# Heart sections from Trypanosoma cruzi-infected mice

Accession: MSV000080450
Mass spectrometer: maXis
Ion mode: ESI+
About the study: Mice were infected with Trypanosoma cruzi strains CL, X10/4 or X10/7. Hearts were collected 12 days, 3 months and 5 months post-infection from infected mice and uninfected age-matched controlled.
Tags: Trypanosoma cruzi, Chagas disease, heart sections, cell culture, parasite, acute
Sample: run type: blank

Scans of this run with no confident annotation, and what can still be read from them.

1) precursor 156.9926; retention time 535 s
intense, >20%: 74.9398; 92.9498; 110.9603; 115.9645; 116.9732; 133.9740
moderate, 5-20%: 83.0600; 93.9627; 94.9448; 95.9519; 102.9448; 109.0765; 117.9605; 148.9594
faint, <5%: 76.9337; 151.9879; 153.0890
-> Reads as inorganic or metal-containing ion.

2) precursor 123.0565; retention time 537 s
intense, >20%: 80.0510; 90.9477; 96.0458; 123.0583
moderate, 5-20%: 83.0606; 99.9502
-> Mass differences fit HCN to 96.0458, HNCO to 80.0510. Low-mass fragments fit 80.0510 C5H6N+.

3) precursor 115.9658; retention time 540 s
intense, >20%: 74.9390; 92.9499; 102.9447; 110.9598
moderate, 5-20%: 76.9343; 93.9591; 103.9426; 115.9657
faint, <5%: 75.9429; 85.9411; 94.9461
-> Reads as inorganic or metal-containing ion.

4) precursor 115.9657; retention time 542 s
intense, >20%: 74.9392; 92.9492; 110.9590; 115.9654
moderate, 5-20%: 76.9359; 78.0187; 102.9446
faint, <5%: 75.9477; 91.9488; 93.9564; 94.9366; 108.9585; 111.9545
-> Reads as inorganic or metal-containing ion.

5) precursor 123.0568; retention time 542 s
intense, >20%: 80.0514 [C5H6N+]; 99.9464; 123.0569 [precursor]
moderate, 5-20%: 79.9062; 90.9512; 98.9457; 106.0341; 116.9540; 117.9611
-> Likely Nicotinamide, NC(=O)c1cccnc1 (C6H6N2O, [M+H]+). Likely class: Pyridines and derivatives. A better scan would help confirm this.
Chance of each structure for C6H6N2O [M+H]+: 0.79 Nicotinamide, NC(=O)c1cccnc1; 0.21 other

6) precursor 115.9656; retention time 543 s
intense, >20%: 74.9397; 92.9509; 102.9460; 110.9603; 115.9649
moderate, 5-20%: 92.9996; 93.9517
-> Reads as inorganic or metal-containing ion.

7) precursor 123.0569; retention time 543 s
intense, >20%: 80.0512 [C5H6N+]; 123.0566 [precursor]
moderate, 5-20%: 77.0409; 78.0333 [C5H4N+]; 89.9539; 95.0482; 96.0458 [C5H6NO+]; 99.0059; 99.9522; 108.9585; 116.9536
faint, <5%: 109.9427
-> Likely Nicotinamide, NC(=O)c1cccnc1 (C6H6N2O, [M+H]+). Likely class: Pyridines and derivatives. A better scan would help confirm this.
Chance of each structure for C6H6N2O [M+H]+: 0.86 Nicotinamide, NC(=O)c1cccnc1; 0.14 other

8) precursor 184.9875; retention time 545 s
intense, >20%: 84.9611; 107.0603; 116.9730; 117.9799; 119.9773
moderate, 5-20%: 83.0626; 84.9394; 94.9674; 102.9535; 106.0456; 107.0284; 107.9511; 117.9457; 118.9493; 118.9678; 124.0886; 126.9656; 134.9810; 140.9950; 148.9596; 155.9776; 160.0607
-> Reads as inorganic or metal-containing ion. A better scan would help confirm this.

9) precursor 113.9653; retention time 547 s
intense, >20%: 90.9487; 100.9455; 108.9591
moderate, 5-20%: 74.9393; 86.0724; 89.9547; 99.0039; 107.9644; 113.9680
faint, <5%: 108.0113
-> Likely iron adduct ion: FeC2H4NO+.

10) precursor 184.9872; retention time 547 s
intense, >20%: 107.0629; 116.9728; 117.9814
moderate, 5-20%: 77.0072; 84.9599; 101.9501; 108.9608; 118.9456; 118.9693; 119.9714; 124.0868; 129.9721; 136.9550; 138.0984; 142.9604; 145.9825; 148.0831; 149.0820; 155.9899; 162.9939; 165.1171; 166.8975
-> Reads as inorganic or metal-containing ion. A better scan would help confirm this.

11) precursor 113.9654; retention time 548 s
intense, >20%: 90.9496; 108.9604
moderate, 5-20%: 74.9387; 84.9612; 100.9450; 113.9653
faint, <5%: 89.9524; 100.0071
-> Likely iron adduct ion: FeC2H4NO+. A better scan would help confirm this.

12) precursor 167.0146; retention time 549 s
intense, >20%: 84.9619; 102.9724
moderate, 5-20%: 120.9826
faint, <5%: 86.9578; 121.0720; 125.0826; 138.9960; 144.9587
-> Reads as inorganic or metal-containing ion.

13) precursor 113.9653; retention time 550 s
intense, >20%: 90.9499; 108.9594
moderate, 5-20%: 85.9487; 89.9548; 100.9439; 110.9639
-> Likely iron adduct ion: FeC2H4NO+. A better scan would help confirm this.

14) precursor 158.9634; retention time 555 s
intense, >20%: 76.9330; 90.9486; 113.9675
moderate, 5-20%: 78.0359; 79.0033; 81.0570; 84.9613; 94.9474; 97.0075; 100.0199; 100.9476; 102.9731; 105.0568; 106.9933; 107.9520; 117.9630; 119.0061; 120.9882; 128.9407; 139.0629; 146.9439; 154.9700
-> Reads as inorganic or metal-containing ion. A better scan would help confirm this.

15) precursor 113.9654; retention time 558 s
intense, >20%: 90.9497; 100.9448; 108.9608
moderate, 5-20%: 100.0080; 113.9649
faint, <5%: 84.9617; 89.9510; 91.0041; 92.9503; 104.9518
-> Likely iron adduct ion: FeC2H4NO+.
